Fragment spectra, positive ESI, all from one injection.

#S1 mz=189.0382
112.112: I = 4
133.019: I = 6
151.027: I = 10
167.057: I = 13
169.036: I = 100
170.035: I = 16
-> Ion formula probably C6H6N4NaO2+. This ion alone may not settle the call. Some main peaks are unassigned, so the spectrum may be mixed. Retention time: 3.2 min.

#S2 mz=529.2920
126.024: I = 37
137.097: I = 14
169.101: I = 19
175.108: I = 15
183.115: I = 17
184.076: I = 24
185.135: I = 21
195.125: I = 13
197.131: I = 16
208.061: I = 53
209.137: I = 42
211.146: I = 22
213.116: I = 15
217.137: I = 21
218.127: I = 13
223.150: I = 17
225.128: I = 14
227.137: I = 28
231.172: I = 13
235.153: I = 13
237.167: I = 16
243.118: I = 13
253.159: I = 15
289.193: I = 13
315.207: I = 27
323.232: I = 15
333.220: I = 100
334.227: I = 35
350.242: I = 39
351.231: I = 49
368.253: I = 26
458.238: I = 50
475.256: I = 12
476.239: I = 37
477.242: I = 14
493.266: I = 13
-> Ion C26H45N2O7S+, likely [M+NH4]+ of C26H41NO7S; structure open. Likely class: Steroids and steroid derivatives. Retention time: 3.2 min.
Annotated peaks: 137.097: C9H13O+ | 169.101: C13H13+ | 175.108: C7H15N2O3+ | 184.076: C12H10NO+ | 185.135: C11H21S+ | 197.131: C15H17+ | 208.061: C10H10NO4+ | 209.137: C13H21S+ | 211.146: C11H19N2O2+ | 217.137: C10H21N2OS+ | 223.150: C17H19+ | 227.137: C11H19N2O3+ | 231.172: C11H23N2O3+ | 237.167: C15H25S+ | 315.207: C19H27N2O2+ | 323.232: C18H31N2O3+ | 458.238: C26H36NO4S+

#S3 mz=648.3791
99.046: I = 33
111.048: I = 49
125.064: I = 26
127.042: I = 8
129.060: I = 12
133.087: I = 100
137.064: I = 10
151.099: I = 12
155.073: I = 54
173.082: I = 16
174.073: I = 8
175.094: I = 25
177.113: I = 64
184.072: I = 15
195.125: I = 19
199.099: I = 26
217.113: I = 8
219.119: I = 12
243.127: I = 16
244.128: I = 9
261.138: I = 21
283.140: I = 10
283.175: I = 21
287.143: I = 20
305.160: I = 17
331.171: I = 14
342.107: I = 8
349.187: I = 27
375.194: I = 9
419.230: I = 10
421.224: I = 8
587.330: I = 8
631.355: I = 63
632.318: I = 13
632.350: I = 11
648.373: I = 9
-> Ion formula probably C28H58NO15+. Retention time: 3.3 min.
Annotated peaks: 133.087: C6H13O3+ | 173.082: C8H13O4+ | 177.113: C8H17O4+ | 219.119: C17H15+ | 283.140: C11H23O8+ | 283.175: C12H27O7+ | 287.143: C21H19O+ | 305.160: C14H25O7+ | 331.171: C23H23O2+ | 349.187: C16H29O8+ | 587.330: C26H51O14+ | 631.355: C28H55O15+ | 632.350: C27H54NO15+

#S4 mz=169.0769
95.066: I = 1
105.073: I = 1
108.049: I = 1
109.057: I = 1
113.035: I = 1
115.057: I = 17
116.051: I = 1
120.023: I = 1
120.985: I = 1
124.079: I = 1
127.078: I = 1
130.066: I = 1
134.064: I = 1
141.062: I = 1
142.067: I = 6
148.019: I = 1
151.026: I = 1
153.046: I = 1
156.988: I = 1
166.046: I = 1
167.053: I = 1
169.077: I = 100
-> Ion formula C11H9N2+; adduct and structure open. A better scan would help confirm this. Retention time: 3.3 min.

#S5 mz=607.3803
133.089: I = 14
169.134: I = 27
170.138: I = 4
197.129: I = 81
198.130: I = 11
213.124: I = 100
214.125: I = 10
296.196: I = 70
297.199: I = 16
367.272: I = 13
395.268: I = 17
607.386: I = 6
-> [M+H]+ of C30H50N6O7; a weak lead is CC(C)C(NC(=O)C1CCCN1)C(=O)NC(C(=O)NC(C(=O)N1CCCC1C(=O)N1CCCC1C(=O)O)C(C)C)C(C)C or something close to it. Retention time: 3.3 min.
Annotated peaks: 169.134: C9H17N2O+ | 197.129: C10H17N2O2+ | 213.124: C10H17N2O3+ | 607.386: precursor
Chance of each structure for C30H50N6O7 [M+H]+: 63% CC(C)C(NC(=O)C1CCCN1)C(=O)NC(C(=O)NC(C(=O)N1CCCC1C(=O)N1CCCC1C(=O)O)C(C)C)C(C)C | 4% CC(C)C(N)C(=O)N1CCCC1C(=O)NC(C(=O)NC(C(=O)N1CCCC1C(=O)N1CCCC1C(=O)O)C(C)C)C(C)C (in silico) | 33% not listed

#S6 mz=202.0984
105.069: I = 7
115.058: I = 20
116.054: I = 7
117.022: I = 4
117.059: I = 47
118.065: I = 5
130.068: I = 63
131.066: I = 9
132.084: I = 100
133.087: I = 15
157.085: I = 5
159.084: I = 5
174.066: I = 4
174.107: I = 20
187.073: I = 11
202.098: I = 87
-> Ion formula probably C11H12N3O+. A better scan would help confirm this. Some main peaks are unassigned, so the spectrum may be mixed. Retention time: 3.4 min.

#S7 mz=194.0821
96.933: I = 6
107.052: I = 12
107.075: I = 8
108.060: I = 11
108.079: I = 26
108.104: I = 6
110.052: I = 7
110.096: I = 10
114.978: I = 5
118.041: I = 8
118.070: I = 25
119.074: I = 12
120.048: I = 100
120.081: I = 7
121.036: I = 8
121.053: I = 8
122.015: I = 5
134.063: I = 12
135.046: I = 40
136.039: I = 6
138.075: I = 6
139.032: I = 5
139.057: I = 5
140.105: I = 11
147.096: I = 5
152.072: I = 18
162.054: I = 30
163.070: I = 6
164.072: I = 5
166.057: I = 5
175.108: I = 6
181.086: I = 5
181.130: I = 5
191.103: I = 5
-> Ion formula C10H12NO3+; adduct and structure open. A better scan would help confirm this. Some main peaks are unassigned, so the spectrum may be mixed. Retention time: 3.4 min.

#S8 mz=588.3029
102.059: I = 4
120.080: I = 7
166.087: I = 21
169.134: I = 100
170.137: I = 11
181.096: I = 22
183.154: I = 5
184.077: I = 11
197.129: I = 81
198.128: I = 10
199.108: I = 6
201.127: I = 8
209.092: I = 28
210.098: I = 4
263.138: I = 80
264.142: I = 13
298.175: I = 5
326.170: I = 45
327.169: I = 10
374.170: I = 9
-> [M+H]+ of C29H41N5O8; probably CC(C)C(NC(=O)C1CCCN1)C(=O)NC(CCC(=O)O)C(=O)N1CCCC1C(=O)NC(Cc1ccccc1)C(=O)O or a near isomer. Likely class: Polypeptides. Retention time: 3.5 min.
Annotated peaks: 120.080: C8H10N+ | 166.087: C9H12NO2+ | 169.134: C9H17N2O+ | 181.096: C9H13N2O2+ | 184.077: C12H10NO+ | 197.129: C10H17N2O2+ | 198.128: C14H16N+ | 199.108: C9H15N2O3+ | 201.127: C14H17O+ | 209.092: C10H13N2O3+ | 263.138: C14H19N2O3+ | 298.175: C14H24N3O4+
Chance of each structure for C29H41N5O8 [M+H]+: 79% CC(C)C(NC(=O)C1CCCN1)C(=O)NC(CCC(=O)O)C(=O)N1CCCC1C(=O)NC(Cc1ccccc1)C(=O)O | 21% not listed

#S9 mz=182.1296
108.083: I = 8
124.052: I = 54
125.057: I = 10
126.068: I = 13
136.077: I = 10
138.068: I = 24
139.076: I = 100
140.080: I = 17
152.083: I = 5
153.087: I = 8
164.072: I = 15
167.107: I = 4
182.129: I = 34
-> Ion formula C9H16N3O+; adduct and structure open. A better scan would help confirm this. Some main peaks are unassigned, so the spectrum may be mixed. Retention time: 3.5 min.

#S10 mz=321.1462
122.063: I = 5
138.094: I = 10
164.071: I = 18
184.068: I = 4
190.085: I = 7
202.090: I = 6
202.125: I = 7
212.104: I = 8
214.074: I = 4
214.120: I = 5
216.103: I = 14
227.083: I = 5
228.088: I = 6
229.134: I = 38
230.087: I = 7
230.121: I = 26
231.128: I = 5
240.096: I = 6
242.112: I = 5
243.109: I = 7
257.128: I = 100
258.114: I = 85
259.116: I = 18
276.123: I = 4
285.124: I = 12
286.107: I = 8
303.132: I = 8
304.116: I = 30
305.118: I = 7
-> Ion formula probably C16H21N2O5+. This ion alone may not settle the call. Retention time: 3.5 min.
Annotated peaks: 164.071: C9H10NO2+ | 216.103: C13H14NO2+ | 227.083: C13H11N2O2+ | 228.088: C10H14NO5+ | 229.134: C14H17N2O+ | 257.128: C15H17N2O2+ | 258.114: C15H16NO3+ | 276.123: C15H18NO4+ | 285.124: C16H17N2O3+ | 286.107: C16H16NO4+ | 303.132: C16H19N2O4+ | 304.116: C16H18NO5+

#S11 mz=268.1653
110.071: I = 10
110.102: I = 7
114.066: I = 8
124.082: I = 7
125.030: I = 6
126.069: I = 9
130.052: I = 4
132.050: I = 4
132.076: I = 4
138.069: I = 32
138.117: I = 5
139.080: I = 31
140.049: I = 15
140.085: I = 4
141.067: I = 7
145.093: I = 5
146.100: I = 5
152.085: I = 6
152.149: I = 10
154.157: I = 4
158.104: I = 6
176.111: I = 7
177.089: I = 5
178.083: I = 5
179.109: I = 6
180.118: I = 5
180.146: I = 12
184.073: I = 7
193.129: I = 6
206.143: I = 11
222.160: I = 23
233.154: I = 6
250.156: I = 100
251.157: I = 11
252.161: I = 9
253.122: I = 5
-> Ion formula probably C13H22N3O3+. Retention time: 3.6 min.
Annotated peaks: 110.071: C5H8N3+ | 114.066: C4H8N3O+ | 132.076: C4H10N3O2+ | 140.049: C10H6N+ | 141.067: C6H9N2O2+ | 184.073: C7H10N3O3+ | 222.160: C12H20N3O+ | 250.156: C13H20N3O2+

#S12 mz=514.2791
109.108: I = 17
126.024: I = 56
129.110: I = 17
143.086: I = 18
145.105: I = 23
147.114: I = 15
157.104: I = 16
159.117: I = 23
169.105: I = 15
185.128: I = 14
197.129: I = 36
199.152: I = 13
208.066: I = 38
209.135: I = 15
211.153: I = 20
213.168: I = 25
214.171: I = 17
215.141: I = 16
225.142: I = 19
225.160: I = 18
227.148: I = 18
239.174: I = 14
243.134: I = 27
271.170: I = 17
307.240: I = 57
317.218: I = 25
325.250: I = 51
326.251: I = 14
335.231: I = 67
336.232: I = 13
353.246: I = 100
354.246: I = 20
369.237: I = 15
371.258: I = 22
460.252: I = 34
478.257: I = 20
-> Ion C26H44NO7S+, likely [M+H]+ of C26H43NO7S; structure open. A better scan would help confirm this. Retention time: 3.6 min.
Annotated peaks: 143.086: C11H11+ | 145.105: C8H17S+ | 157.104: C9H17S+ | 159.117: C12H15+ | 169.105: C10H17S+ | 199.152: C12H23S+ | 209.135: C13H21S+ | 211.153: C13H23S+ | 213.168: C13H25S+ | 227.148: C13H23OS+ | 271.170: C18H23O2+ | 307.240: C23H31+ | 353.246: C24H33O2+ | 460.252: C26H38NO4S+
Chance of each structure for C26H43NO7S [M+H]+: 12% CC(CCC(=O)NCCS(=O)(=O)O)C1CCC2C3C(O)CC4CC(O)CCC4(C)C3CC(=O)C12C | 88% not listed

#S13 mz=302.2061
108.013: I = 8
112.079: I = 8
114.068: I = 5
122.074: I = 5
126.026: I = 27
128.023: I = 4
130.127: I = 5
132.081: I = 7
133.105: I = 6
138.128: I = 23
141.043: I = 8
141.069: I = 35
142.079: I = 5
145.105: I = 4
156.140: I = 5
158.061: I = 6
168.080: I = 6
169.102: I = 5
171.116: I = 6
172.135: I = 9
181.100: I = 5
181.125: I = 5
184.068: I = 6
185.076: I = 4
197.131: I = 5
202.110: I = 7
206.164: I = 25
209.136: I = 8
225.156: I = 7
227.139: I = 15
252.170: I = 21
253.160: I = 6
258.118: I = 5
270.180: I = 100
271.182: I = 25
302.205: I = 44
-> Ion C14H28N3O4+, likely [M+H]+ of C14H27N3O4; structure open. A better scan would help confirm this. Retention time: 3.7 min.
Annotated peaks: 132.081: C9H10N+ | 138.128: C9H16N+ | 141.069: C11H9+ | 158.061: C10H8NO+ | 169.102: C13H13+ | 171.116: C13H15+ | 172.135: C9H18NO2+ | 206.164: C12H20N3+ | 227.139: C11H19N2O3+ | 252.170: C13H22N3O2+ | 270.180: C13H24N3O3+ | 302.205: precursor
Chance of each structure for C14H27N3O4 [M+H]+: 15% Val-Ala-Ile, CCC(C)C(NC(=O)C(C)NC(=O)C(N)C(C)C)C(=O)O | 8% Gly-Ile-Ile, CCC(C)C(NC(=O)C(NC(=O)CN)C(C)CC)C(=O)O | 7% Ala-Val-Ile, CCC(C)C(NC(=O)C(NC(=O)C(C)N)C(C)C)C(=O)O | 6% Gly-Leu-Ile, CCC(C)C(NC(=O)C(CC(C)C)NC(=O)CN)C(=O)O | 5% Ala-Val-Leu, CC(C)CC(NC(=O)C(NC(=O)C(C)N)C(C)C)C(=O)O | 59% not listed

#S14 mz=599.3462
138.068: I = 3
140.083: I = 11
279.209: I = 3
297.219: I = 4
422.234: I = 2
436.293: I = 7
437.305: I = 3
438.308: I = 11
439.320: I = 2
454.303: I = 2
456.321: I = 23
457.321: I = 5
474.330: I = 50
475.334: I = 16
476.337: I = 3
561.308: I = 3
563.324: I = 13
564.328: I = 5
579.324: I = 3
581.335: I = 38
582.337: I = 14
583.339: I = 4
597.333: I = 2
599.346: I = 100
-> Mass differences fit H2O to 581.335, 2 H2O to 563.324. Tentative formulas, best first: C37H47N2O5+ (score 0.56, explains 86%). Top candidate: [M+H]+ of C37H46N2O5. Assuming C37H47N2O5+: peaks explained: 581.335 C37H45N2O4+, 563.324 C37H43N2O3+, 457.321 C31H41N2O+, 422.234 C26H32NO4+. Retention time: 3.7 min.

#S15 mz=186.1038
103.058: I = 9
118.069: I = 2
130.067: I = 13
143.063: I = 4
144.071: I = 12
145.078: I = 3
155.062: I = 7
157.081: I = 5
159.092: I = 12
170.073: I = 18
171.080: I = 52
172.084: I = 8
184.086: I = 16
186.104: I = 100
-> Mass differences fit HCN to 159.092, CH5N to 155.062. Retention time: 3.7 min.

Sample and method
Source given for the study: animalia
Instrument: maXis
Preparation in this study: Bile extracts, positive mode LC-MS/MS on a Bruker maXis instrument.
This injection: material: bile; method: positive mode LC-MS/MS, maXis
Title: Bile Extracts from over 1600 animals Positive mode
Tags: Bile Acids, Animals, Bile Salts
